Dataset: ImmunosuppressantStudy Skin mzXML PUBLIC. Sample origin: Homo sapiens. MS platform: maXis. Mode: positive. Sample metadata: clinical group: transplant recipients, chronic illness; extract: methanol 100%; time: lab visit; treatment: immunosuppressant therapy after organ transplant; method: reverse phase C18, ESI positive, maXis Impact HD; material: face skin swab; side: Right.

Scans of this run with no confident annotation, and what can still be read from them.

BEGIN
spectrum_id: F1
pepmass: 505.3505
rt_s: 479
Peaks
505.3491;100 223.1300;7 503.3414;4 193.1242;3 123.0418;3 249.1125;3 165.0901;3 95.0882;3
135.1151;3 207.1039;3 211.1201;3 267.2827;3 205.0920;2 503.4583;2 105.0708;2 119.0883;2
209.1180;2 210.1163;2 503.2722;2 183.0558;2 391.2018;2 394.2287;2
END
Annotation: Best ion formula, uncertain: C28H50NaO6+. A better scan would help confirm this.

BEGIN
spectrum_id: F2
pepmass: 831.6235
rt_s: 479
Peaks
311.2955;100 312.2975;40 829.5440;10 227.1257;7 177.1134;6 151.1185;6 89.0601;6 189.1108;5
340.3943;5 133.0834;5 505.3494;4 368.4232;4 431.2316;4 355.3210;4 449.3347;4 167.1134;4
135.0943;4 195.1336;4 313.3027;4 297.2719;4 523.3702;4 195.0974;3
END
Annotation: Best ion formula, uncertain: C42H88NO14+. What was isolated is the M+1 isotope of that ion. Estimated probability 0.59.

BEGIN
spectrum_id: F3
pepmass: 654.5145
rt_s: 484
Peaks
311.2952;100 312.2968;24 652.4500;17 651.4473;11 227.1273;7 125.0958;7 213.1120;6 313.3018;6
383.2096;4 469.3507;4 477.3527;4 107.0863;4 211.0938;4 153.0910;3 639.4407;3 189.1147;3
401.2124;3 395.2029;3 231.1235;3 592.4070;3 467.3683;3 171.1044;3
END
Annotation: Tentatively CCCCCCCCCCCCCCCCCC(=O)OCCOCCOCCOCCOCCOCCOCCOCCO or a related isomer (C34H68O10, [M+NH4]+). Likely class: Fatty Acyls. Estimated probability 0.52.
Fragment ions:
m/z 311.2952 C20H39O2+
m/z 227.1273 C12H19O4+
m/z 213.1120 C11H17O4+
m/z 125.0958 C8H13O+
Chance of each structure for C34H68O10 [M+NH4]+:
CCCCCCCCCCCCCCCCCC(=O)OCCOCCOCCOCCOCCOCCOCCOCCO: 52%
CC(C)CCCCCCCCCCCCCCC(=O)OCCOCCOCCOCCOCCOCCOCCOCCO: 6%
something else: 42%

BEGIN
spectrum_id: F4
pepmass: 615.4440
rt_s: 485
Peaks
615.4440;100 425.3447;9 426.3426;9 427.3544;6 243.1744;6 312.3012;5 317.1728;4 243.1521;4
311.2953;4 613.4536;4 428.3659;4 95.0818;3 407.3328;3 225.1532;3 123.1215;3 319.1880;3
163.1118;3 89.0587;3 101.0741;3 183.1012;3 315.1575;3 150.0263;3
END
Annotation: Ion formula C32H64NaO9+; adduct and structure open. Another ion of the same compound would help confirm this.

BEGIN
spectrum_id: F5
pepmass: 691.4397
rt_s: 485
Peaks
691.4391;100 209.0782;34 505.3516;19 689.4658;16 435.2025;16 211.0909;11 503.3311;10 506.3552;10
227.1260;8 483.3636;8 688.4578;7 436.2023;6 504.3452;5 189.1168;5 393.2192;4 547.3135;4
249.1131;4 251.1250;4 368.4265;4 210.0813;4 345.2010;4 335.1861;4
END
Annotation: Best ion formula, uncertain: C37H64NaO10+.
Fragment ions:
m/z 691.4391 C37H64NaO10+ (precursor)
m/z 483.3636 C26H52NaO6+
m/z 335.1861 C19H27O5+
m/z 251.1250 C12H20NaO4+
m/z 249.1131 C14H17O4+
m/z 227.1260 C10H20NaO4+
m/z 209.0782 C9H14NaO4+

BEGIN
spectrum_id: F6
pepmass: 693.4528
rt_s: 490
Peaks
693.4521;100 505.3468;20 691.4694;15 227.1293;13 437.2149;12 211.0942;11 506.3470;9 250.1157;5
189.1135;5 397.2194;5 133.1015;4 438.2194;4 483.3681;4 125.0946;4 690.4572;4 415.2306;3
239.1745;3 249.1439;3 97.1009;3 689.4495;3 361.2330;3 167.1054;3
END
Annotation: Best ion formula, uncertain: C37H66NaO10+. A better scan would help confirm this. Estimated probability 0.89.
Fragment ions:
m/z 693.4521 C37H66NaO10+ (precursor)
m/z 437.2149 C21H34NaO8+
m/z 397.2194 C19H34NaO7+
m/z 361.2330 C20H34NaO4+
m/z 227.1293 C12H19O4+
m/z 211.0942 C9H16NaO4+
m/z 167.1054 C8H16NaO2+
m/z 133.1015 C10H13+
m/z 125.0946 C6H14NaO+
m/z 97.1009 C7H13+

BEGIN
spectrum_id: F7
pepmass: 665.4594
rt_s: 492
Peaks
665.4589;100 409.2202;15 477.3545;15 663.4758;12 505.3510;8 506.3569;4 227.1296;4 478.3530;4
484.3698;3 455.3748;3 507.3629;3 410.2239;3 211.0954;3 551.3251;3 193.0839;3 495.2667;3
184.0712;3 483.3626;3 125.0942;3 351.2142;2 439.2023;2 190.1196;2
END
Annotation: Best ion formula, uncertain: C36H66NaO9+.
Fragment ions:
m/z 665.4589 C36H66NaO9+ (precursor)
m/z 507.3629 C28H52NaO6+ (C8H14O3 lost)
m/z 505.3510 C28H50NaO6+ (C8H16O3 lost)
m/z 483.3626 C26H52NaO6+ (C10H14O3 lost)
m/z 477.3545 C27H50NaO5+ (C9H16O4 lost)
m/z 455.3748 C27H51O5+
m/z 409.2202 C20H34NaO7+
m/z 351.2142 C18H32NaO5+
m/z 193.0839 C9H14NaO3+
m/z 125.0942 C6H14NaO+

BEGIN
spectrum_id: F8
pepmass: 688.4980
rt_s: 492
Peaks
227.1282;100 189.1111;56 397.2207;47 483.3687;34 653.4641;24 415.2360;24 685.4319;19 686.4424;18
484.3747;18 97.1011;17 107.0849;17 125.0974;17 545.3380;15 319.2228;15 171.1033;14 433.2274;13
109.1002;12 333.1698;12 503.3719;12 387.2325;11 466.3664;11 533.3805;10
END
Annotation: Best ion formula, uncertain: C37H70NO10+.
Fragment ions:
m/z 653.4641 C37H65O9+ (H2O + NH3 lost)
m/z 483.3687 C28H51O6+
m/z 466.3664 C28H50O5+•
m/z 333.1698 C19H25O5+
m/z 227.1282 C12H19O4+
m/z 189.1111 C9H17O4+
m/z 171.1033 C12H13N+•
m/z 109.1002 C8H13+
m/z 107.0849 C8H11+
m/z 97.1011 C7H13+

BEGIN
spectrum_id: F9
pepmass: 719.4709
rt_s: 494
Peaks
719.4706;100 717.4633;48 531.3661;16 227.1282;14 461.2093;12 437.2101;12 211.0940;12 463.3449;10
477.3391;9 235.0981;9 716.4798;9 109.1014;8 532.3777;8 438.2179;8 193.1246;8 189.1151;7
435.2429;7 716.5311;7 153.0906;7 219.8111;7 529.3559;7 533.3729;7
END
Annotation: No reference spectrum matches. Formula: undetermined. Low-mass fragments fit 109.1014 C8H13+.

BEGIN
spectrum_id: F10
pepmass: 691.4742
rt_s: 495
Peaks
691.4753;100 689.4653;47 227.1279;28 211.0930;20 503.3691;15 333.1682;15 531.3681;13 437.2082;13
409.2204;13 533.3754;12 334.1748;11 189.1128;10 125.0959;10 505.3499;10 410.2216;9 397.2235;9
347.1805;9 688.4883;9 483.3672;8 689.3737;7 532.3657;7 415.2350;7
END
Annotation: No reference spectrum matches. Formula: undetermined.

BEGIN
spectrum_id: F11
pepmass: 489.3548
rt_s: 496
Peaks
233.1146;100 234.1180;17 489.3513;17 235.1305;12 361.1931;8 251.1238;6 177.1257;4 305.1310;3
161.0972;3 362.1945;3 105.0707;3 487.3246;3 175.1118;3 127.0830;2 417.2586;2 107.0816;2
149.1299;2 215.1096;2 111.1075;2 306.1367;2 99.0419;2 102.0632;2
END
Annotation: C28H50NaO5+; most likely C28H50O5 as [M+Na]+. No structure assigned. Estimated probability 0.82.
Fragment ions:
m/z 489.3513 C28H50NaO5+ (precursor)
m/z 251.1238 C12H20NaO4+
m/z 235.1305 C12H20NaO3+
m/z 233.1146 C12H18NaO3+

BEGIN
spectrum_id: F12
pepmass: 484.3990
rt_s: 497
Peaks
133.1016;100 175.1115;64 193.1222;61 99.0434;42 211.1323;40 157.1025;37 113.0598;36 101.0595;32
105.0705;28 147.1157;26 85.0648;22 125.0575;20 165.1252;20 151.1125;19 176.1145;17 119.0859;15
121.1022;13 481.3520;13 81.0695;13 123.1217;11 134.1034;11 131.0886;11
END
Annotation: C28H54NO5+; most likely C28H50O5 as [M+NH4]+. No structure assigned. Estimated probability 0.71.
Fragment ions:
m/z 211.1323 C12H19O3+
m/z 193.1222 C12H17O2+
m/z 175.1115 C12H15O+
m/z 151.1125 C10H15O+
m/z 133.1016 C10H13+
m/z 121.1022 C9H13+
m/z 119.0859 C9H11+
m/z 113.0598 C6H9O2+
m/z 105.0705 C8H9+
m/z 101.0595 C5H9O2+
m/z 99.0434 C5H7O2+
m/z 85.0648 C5H9O+
m/z 81.0695 C6H9+

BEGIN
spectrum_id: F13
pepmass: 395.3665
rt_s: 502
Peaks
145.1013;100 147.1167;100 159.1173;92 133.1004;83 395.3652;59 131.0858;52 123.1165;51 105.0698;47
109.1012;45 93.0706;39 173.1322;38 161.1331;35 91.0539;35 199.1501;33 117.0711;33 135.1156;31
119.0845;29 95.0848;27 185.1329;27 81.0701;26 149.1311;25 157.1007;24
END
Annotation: Best ion formula, uncertain: C29H47+. Estimated probability 0.88.
Fragment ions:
m/z 395.3652 C29H47+ (precursor)
m/z 185.1329 C14H17+
m/z 173.1322 C13H17+
m/z 161.1331 C12H17+
m/z 159.1173 C12H15+
m/z 157.1007 C12H13+
m/z 147.1167 C11H15+
m/z 145.1013 C11H13+
m/z 133.1004 C10H13+
m/z 131.0858 C10H11+
m/z 123.1165 C9H15+
m/z 109.1012 C8H13+
m/z 105.0698 C8H9+
m/z 95.0848 C7H11+
m/z 93.0706 C7H9+
m/z 91.0539 C7H7+
m/z 81.0701 C6H9+
Chance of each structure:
Ikshusterol, CCC(CCC(C)C1CCC2C3C(O)C=C4CC(O)CCC4(C)C3CCC12C)C(C)C as [M+H-2H2O]+: 19%
Stigmast-4-ene-3,6-diol, CCC(CCC(C)C1CCC2C3CC(O)C4=CC(O)CCC4(C)C3CCC12C)C(C)C as [M+H-2H2O]+: 4%
CCC(CCC(C)C1CCC2C3C=CC4=CC=CCC4(C)C3CCC12C)C(C)C as [M+H]+: 4%
something else: 73%

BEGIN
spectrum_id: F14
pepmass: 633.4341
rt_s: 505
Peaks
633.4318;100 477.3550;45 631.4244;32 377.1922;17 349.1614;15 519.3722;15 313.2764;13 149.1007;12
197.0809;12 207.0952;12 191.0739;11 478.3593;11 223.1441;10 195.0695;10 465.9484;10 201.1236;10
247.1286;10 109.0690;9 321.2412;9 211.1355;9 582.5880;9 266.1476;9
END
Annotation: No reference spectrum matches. Formula: undetermined.

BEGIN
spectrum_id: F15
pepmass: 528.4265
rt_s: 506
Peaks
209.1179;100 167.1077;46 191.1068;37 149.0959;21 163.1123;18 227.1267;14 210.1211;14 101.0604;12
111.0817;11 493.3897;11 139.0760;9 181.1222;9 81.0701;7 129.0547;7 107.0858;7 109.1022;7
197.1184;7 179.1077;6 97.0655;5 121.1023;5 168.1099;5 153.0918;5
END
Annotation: Best ion formula, uncertain: C30H58NO6+. A better scan would help confirm this. Estimated probability 0.71.
Fragment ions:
m/z 493.3897 C30H53O5+ (H2O + NH3 lost)
m/z 227.1267 C12H19O4+
m/z 209.1179 C12H17O3+
m/z 197.1184 C11H17O3+
m/z 191.1068 C12H15O2+
m/z 181.1222 C11H17O2+
m/z 179.1077 C11H15O2+
m/z 167.1077 C10H15O2+
m/z 163.1123 C11H15O+
m/z 153.0918 C9H13O2+
m/z 149.0959 C10H13O+
m/z 139.0760 C8H11O2+
m/z 129.0547 C6H9O3+
m/z 121.1023 C9H13+
m/z 109.1022 C8H13+
m/z 107.0858 C8H11+
m/z 101.0604 C5H9O2+
m/z 97.0655 C6H9O+
m/z 81.0701 C6H9+
